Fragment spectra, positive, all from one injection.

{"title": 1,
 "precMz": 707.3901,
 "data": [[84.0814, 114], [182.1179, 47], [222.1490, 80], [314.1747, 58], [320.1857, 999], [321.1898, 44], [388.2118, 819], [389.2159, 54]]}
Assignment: Formula candidates: C40H55N2O9+ (90% of fragment height). Energy setting: 27.5.

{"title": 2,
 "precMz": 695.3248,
 "data": [[57.0344, 17, "C3H5O+"], [61.0292, 33, "C2H5O2+"], [67.0550, 23, "C5H7+"], [69.0343, 21, "C4H5O+"], [73.0291, 24, "C3H5O2+"], [79.0549, 22, "C6H7+"], [81.0341, 42, "C5H5O+"], [81.0705, 30, "C6H9+"], [83.0862, 13, "C6H11+"], [85.0290, 45, "C4H5O2+"], [91.0395, 20, "C3H7O3+"], [91.0549, 20, "C7H7+"], [93.0703, 27, "C7H9+"], [95.0497, 22, "C6H7O+"], [95.0860, 20, "C7H11+"], [97.0289, 28, "C5H5O2+"], [101.0240, 14, "C4H5O3+"], [105.0702, 16, "C8H9+"], [119.0856, 15, "C9H11+"], [135.1169, 24, "C10H15+"], [163.1117, 28, "C11H15O+"], [193.1229, 14, "C12H17O2+"], [227.1281, 25, "C12H19O4+"], [243.0842, 25, "C9H16NaO6+"], [249.1097, 80, "C12H18NaO4+"], [467.1888, 80, "C21H32NaO10+"], [469.2050, 95, "C21H34NaO10+"], [695.3242, 999, "C33H52NaO14+ (precursor)"]]}
Assignment: Best ion formula, uncertain: C33H52NaO14+. Estimated probability 0.56. Energy setting: 27.5.

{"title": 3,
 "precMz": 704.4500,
 "data": [[60.0816, 79, "C3H10N+"], [86.0971, 361, "C5H12N+"], [98.9847, 42, "H4O4P+"], [125.0001, 237, "C2H6O4P+"], [184.0734, 999, "C5H15NO4P+"], [704.4519, 187, "C36H67NO10P+ (precursor)"]]}
Assignment: Tentatively the lipid PC 28:3;O2 (C36H66NO10P, [M+H]+). Estimated probability 0.66. Energy setting: 27.5.

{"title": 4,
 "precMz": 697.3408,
 "data": [[57.0344, 16, "C3H5O+"], [61.0293, 36, "C2H5O2+"], [67.0551, 16, "C5H7+"], [69.0343, 21, "C4H5O+"], [73.0293, 26, "C3H5O2+"], [79.0550, 21, "C6H7+"], [81.0342, 52, "C5H5O+"], [81.0706, 24, "C6H9+"], [83.0861, 18, "C6H11+"], [85.0291, 57, "C4H5O2+"], [91.0396, 21, "C3H7O3+"], [91.0548, 27, "C7H7+"], [93.0706, 14, "C7H9+"], [95.0497, 19, "C6H7O+"], [97.0289, 30, "C5H5O2+"], [101.0239, 14, "C4H5O3+"], [105.0704, 20, "C8H9+"], [119.0856, 13, "C9H11+"], [127.0392, 14, "C6H7O3+"], [147.1166, 15, "C11H15+"], [157.1012, 13, "C12H13+"], [175.1116, 15, "C12H15O+"], [193.1222, 34, "C12H17O2+"], [211.1329, 25, "C12H19O3+"], [243.0843, 20, "C9H16NaO6+"], [251.1254, 47, "C12H20NaO4+"], [469.2048, 155, "C21H34NaO10+"], [697.3402, 999, "C33H54NaO14+ (precursor)"]]}
Assignment: Tentatively the lipid MGDG 24:4;O4 (C33H54O14, [M+Na]+). Estimated probability 0.52. Energy setting: 27.5.

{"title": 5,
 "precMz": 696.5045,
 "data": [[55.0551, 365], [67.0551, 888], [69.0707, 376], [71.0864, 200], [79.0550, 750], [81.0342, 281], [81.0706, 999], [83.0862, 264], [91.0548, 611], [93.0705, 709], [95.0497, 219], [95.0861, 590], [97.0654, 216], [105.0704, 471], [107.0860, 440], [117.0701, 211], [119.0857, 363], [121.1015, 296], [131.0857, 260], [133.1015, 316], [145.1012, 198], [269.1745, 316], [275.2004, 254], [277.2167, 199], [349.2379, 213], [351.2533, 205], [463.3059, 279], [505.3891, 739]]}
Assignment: Small ions: 145.1012 C11H13+, 133.1015 C10H13+, 131.0857 C10H11+, 121.1015 C9H13+, 119.0857 C9H11+, 117.0701 C9H9+, 107.0860 C8H11+, 105.0704 C8H9+, 97.0654 C6H9O+, 95.0861 C7H11+, 95.0497 C6H7O+, 93.0705 C7H9+, 91.0548 C7H7+. Commonly read as 91.0548 (benzyl or tropylium), though other structures fit. Energy setting: 27.5.

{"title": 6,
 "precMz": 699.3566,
 "data": [[57.0345, 19], [61.0293, 35, "C2H5O2+"], [67.0550, 29, "C5H7+"], [69.0343, 20, "C4H5O+"], [71.0500, 17, "C4H7O+"], [73.0292, 27, "C3H5O2+"], [79.0548, 22, "C6H7+"], [81.0341, 35, "C5H5O+"], [81.0706, 30, "C6H9+"], [85.0291, 33, "C4H5O2+"], [91.0395, 20, "C3H7O3+"], [91.0547, 23, "C7H7+"], [93.0704, 37, "C7H9+"], [95.0498, 14, "C6H7O+"], [97.0288, 33, "C5H5O2+"], [105.0705, 17, "C8H9+"], [107.0859, 28, "C8H11+"], [119.0860, 19, "C9H11+"], [121.1015, 14, "C9H13+"], [127.0393, 15, "C6H7O3+"], [135.1167, 27, "C10H15+"], [147.1174, 13, "C11H15+"], [243.0850, 19], [283.1519, 30, "C13H24NaO5+"], [439.1950, 78], [469.2063, 13], [501.2307, 107, "C22H38NaO11+"], [699.3557, 999, "C33H56NaO14+ (precursor)"]]}
Assignment: Best ion formula, uncertain: C33H56NaO14+. Estimated probability 0.77. Energy setting: 27.5.

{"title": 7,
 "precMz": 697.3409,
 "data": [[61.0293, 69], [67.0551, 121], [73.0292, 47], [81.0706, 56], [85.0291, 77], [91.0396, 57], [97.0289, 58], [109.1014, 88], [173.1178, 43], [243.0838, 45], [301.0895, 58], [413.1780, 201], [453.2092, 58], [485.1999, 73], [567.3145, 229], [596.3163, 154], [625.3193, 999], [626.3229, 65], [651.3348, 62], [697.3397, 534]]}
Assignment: Small ions: 109.1014 C8H13+, 97.0289 C5H5O2+, 91.0396 C3H7O3+, 85.0291 C4H5O2+. Formula candidates: C33H54NaO14+ (76% of fragment height). Energy setting: 27.5.

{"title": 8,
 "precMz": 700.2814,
 "data": [[85.0291, 77, "C4H5O2+"], [105.0703, 164, "C8H9+"], [135.0805, 999, "C9H11O+"], [165.0911, 325, "C10H13O2+"], [273.1484, 626, "C17H21O3+"], [297.1483, 44, "C19H21O3+"], [339.1593, 66, "C21H23O4+"]]}
Assignment: Best ion formula, uncertain: C32H46NO16+. Estimated probability 0.84. Energy setting: 27.5.

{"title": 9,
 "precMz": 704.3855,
 "data": [[55.0551, 270, "C4H7+"], [57.0344, 270, "C3H5O+"], [67.0551, 579, "C5H7+"], [69.0707, 491, "C5H9+"], [79.0550, 446, "C6H7+"], [81.0342, 650, "C5H5O+"], [81.0706, 693, "C6H9+"], [83.0862, 290, "C6H11+"], [91.0548, 427, "C7H7+"], [93.0705, 493, "C7H9+"], [95.0497, 406, "C6H7O+"], [95.0861, 350, "C7H11+"], [105.0703, 338, "C8H9+"], [107.0859, 270, "C8H11+"], [109.1016, 300, "C8H13+"], [119.0858, 285, "C9H11+"], [127.0391, 630, "C6H7O3+"], [193.1225, 333, "C12H17O2+"], [211.1330, 608, "C12H19O3+"], [223.1328, 500, "C13H19O3+"], [265.1436, 337, "C15H21O4+"], [267.1590, 263, "C15H23O4+"], [285.1696, 455, "C15H25O5+"], [297.1696, 660, "C16H25O5+"], [403.2846, 717, "C25H39O4+"], [421.2957, 999, "C25H41O5+"], [489.2850, 306], [507.2962, 674, "C28H43O8+"]]}
Assignment: Ion C34H58NO14+, likely [M+NH4]+ of C34H54O14; structure open. Estimated probability 0.86. Energy setting: 27.5.

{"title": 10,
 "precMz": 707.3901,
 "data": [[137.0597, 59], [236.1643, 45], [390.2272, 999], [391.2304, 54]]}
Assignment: Formula candidates: C40H55N2O9+ (86% of fragment height). Energy setting: 27.5.

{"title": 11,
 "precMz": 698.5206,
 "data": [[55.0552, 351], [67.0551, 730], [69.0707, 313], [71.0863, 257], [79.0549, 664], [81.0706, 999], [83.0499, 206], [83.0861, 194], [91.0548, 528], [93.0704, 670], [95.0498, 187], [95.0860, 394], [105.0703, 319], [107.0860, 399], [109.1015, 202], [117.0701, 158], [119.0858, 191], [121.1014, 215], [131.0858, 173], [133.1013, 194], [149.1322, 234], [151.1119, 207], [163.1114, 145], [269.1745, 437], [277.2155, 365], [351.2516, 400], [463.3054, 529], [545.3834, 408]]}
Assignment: Small ions: 151.1119 C10H15O+, 149.1322 C11H17+, 133.1013 C10H13+, 131.0858 C10H11+, 121.1014 C9H13+, 119.0858 C9H11+, 117.0701 C9H9+, 109.1015 C8H13+, 107.0860 C8H11+, 105.0703 C8H9+, 95.0860 C7H11+, 95.0498 C6H7O+, 93.0704 C7H9+, 91.0548 C7H7+, 83.0861 C6H11+. Commonly read as 91.0548 (benzyl or tropylium), though other structures fit. Energy setting: 27.5.

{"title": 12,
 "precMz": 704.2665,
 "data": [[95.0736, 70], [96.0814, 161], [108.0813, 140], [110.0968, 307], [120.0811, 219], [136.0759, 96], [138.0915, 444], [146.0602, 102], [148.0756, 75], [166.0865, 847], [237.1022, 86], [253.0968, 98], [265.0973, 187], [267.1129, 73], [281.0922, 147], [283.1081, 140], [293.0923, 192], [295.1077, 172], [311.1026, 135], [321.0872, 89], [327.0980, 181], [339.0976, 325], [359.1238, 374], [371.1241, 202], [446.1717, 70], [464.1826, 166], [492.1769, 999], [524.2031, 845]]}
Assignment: Precursor loses C6H12O6 to 524.2031. Small ions: 166.0865 C9H12NO2+, 138.0915 C8H12NO+, 136.0759 C8H10NO+, 120.0811 C8H10N+, 110.0968 C7H12N+, 108.0813 C7H10N+. Commonly read as 120.0811 (phenylalanine immonium), though other structures fit. Energy setting: 27.5.

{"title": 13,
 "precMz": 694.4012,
 "data": [[55.0551, 79, "C4H7+"], [57.0344, 120, "C3H5O+"], [67.0551, 285, "C5H7+"], [69.0707, 85, "C5H9+"], [79.0549, 264, "C6H7+"], [81.0342, 438, "C5H5O+"], [81.0706, 143, "C6H9+"], [83.0499, 72, "C5H7O+"], [83.0862, 109, "C6H11+"], [91.0548, 136, "C7H7+"], [93.0705, 249, "C7H9+"], [95.0497, 152, "C6H7O+"], [97.0654, 66, "C6H9O+"], [97.1017, 72, "C7H13+"], [105.0704, 84, "C8H9+"], [107.0860, 174, "C8H11+"], [119.0859, 103, "C9H11+"], [121.1016, 63, "C9H13+"], [135.1169, 340, "C10H15+"], [145.1013, 67, "C11H13+"], [157.1013, 70, "C12H13+"], [181.1224, 61, "C11H17O2+"], [193.1225, 125, "C12H17O2+"], [255.1592, 680, "C14H23O4+"], [267.1591, 360, "C15H23O4+"], [421.2584, 70], [447.2743, 999], [448.2773, 67]]}
Assignment: Ion C33H60NO14+, likely [M+NH4]+ of C33H56O14; structure open. Estimated probability 0.95. Energy setting: 27.5.

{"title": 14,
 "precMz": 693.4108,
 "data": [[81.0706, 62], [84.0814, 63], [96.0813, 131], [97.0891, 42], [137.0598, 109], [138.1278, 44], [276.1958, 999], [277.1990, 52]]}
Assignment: Small ions: 96.0813 C6H10N+. Formula candidates: C40H57N2O8+ (79% of fragment height). Energy setting: 27.5.

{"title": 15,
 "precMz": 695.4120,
 "data": [[55.0551, 57, "C4H7+"], [61.0293, 132, "C2H5O2+"], [67.0550, 88, "C5H7+"], [69.0343, 85, "C4H5O+"], [73.0292, 81, "C3H5O2+"], [79.0549, 72, "C6H7+"], [81.0342, 70, "C5H5O+"], [81.0706, 64, "C6H9+"], [85.0291, 110, "C4H5O2+"], [93.0704, 61, "C7H9+"], [94.0657, 55, "C6H8N+"], [95.0862, 66, "C7H11+"], [97.0289, 100, "C5H5O2+"], [105.0702, 56, "C8H9+"], [109.1016, 62, "C8H13+"], [120.0811, 98, "C8H10N+"], [132.0807, 60, "C9H10N+"], [134.0964, 66, "C9H12N+"], [144.0808, 188, "C10H10N+"], [256.1695, 89, "C17H22NO+"], [472.3055, 194, "C28H42NO5+"], [490.3166, 153, "C28H44NO6+"], [515.3493, 161, "C30H47N2O5+"], [533.3582, 240, "C30H49N2O6+"], [660.3777, 63], [677.4007, 408, "C36H57N2O10+ loss of H2O"], [678.4005, 57], [695.4122, 999, "C36H59N2O11+ (precursor)"]]}
Assignment: Best ion formula, uncertain: C36H59N2O11+. Estimated probability 0.65. Energy setting: 27.5.

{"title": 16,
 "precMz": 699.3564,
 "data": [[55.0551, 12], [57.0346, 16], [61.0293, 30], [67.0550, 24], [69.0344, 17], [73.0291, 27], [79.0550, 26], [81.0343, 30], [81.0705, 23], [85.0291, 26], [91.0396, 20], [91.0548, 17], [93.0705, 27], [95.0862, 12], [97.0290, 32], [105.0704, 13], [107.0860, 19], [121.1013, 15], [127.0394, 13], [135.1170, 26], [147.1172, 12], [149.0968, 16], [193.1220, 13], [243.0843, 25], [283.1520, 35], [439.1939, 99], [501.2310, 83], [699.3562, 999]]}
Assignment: Small ions: 147.1172 C11H15+, 135.1170 C10H15+, 127.0394 C6H7O3+, 121.1013 C9H13+, 107.0860 C8H11+, 105.0704 C8H9+, 97.0290 C5H5O2+, 93.0705 C7H9+, 91.0548 C7H7+, 81.0705 C6H9+. Commonly read as 91.0548 (benzyl or tropylium), though other structures fit. Energy setting: 27.5.

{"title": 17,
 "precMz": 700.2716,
 "data": [[93.0703, 56, "C7H9+"], [94.0656, 76, "C6H8N+"], [96.0813, 131, "C6H10N+"], [108.0812, 102, "C7H10N+"], [110.0967, 197, "C7H12N+"], [120.0810, 147, "C8H10N+"], [136.0758, 81, "C8H10NO+"], [138.0914, 345, "C8H12NO+"], [148.0757, 56, "C9H10NO+"], [166.0864, 578, "C9H12NO2+"], [172.0393, 287, "C10H6NO2+"], [190.0498, 120, "C10H8NO3+"], [204.0656, 167, "C11H10NO3+"], [237.1022, 87, "C15H13N2O+"], [251.1183, 68, "C16H15N2O+"], [265.0971, 161, "C16H13N2O2+"], [279.1130, 89, "C17H15N2O2+"], [293.0920, 130, "C17H13N2O3+"], [325.1181, 185, "C18H17N2O4+"], [335.1017, 85, "C19H15N2O4+"], [341.1133, 148, "C18H17N2O5+"], [353.1133, 120, "C19H17N2O5+"], [357.1448, 67, "C19H21N2O5+"], [373.1392, 104, "C19H21N2O6+"], [465.1905, 55, "C27H29O7+"], [488.1806, 61, "C27H26N3O6+"], [506.1923, 999, "C27H28N3O7+"], [538.2187, 262, "C28H32N3O8+"]]}
Assignment: Best ion formula, uncertain: C34H42N3O13+. Estimated probability 0.67. Energy setting: 27.5.

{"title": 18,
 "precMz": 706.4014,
 "data": [[55.0551, 144, "C4H7+"], [57.0344, 137, "C3H5O+"], [67.0551, 211, "C5H7+"], [79.0550, 216, "C6H7+"], [81.0342, 808, "C5H5O+"], [81.0706, 189, "C6H9+"], [83.0862, 198, "C6H11+"], [91.0548, 182, "C7H7+"], [93.0705, 141, "C7H9+"], [95.0497, 302, "C6H7O+"], [97.1016, 149, "C7H13+"], [105.0703, 162, "C8H9+"], [107.0496, 110, "C7H7O+"], [107.0861, 108, "C8H11+"], [119.0858, 159, "C9H11+"], [121.0652, 95, "C8H9O+"], [125.0963, 109, "C8H13O+"], [129.0701, 108, "C10H9+"], [131.0856, 117, "C10H11+"], [147.1168, 89, "C11H15+"], [157.1014, 98, "C12H13+"], [175.1118, 91, "C12H15O+"], [193.1223, 236, "C12H17O2+"], [267.1591, 838, "C15H23O4+"], [367.2268, 136, "C24H31O3+"], [385.2377, 211, "C24H33O4+"], [459.2741, 999], [477.2849, 639]]}
Assignment: Ion C34H60NO14+, likely [M+NH4]+ of C34H56O14; structure open. Estimated probability 0.78. Energy setting: 27.5.

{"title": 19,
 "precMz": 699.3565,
 "data": [[57.0343, 11, "C3H5O+"], [61.0293, 39, "C2H5O2+"], [67.0551, 43, "C5H7+"], [69.0344, 25, "C4H5O+"], [71.0499, 35, "C4H7O+"], [73.0293, 31, "C3H5O2+"], [79.0549, 24, "C6H7+"], [81.0341, 34, "C5H5O+"], [81.0705, 30, "C6H9+"], [85.0291, 56, "C4H5O2+"], [91.0395, 27, "C3H7O3+"], [91.0548, 28, "C7H7+"], [93.0705, 27, "C7H9+"], [95.0498, 12, "C6H7O+"], [95.0863, 14, "C7H11+"], [97.0289, 37, "C5H5O2+"], [101.0237, 21, "C4H5O3+"], [105.0707, 14, "C8H9+"], [107.0863, 14, "C8H11+"], [109.1016, 29, "C8H13+"], [119.0860, 18, "C9H11+"], [135.1172, 12, "C10H15+"], [137.0967, 13, "C9H13O+"], [243.0846, 16, "C9H16NaO6+"], [253.1416, 11, "C12H22NaO4+"], [469.2046, 54, "C21H34NaO10+"], [471.2199, 60, "C21H36NaO10+"], [699.3558, 999, "C33H56NaO14+ (precursor)"]]}
Assignment: Best ion formula, uncertain: C33H56NaO14+. Estimated probability 0.63. Energy setting: 27.5.

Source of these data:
Organism listed for the study: Stemona japonica
Acquired on: Q Exactive
Dataset: Reference metabolome of Stemona japonica, several tissues, redundant spectra removed
